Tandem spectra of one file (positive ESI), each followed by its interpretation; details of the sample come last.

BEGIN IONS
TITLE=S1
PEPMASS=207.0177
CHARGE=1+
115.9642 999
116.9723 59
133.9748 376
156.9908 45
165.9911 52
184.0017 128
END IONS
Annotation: Reads as inorganic or metal-containing ion. This scan alone may not settle the call. Observed at 7.6 min.

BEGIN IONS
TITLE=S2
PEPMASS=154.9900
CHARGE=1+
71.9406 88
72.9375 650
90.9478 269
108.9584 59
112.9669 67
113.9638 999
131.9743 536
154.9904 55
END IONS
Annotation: Reads as inorganic or metal-containing ion. Observed at 7.6 min.

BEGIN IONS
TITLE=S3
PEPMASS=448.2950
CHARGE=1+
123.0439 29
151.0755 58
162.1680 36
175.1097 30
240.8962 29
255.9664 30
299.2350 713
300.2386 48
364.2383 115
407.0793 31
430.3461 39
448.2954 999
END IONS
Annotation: Formula candidates: C28H38N3O2+ (score 0.16, explains 50%). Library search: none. Observed at 7.6 min.

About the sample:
Species: Mus musculus
MS platform: Q Exactive
Study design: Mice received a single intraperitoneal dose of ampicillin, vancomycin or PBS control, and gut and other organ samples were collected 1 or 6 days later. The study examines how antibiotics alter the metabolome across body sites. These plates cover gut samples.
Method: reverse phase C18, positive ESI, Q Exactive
Extract: methanol-water (1:1)
Project: ABX 3D Mouse Plates 1-16
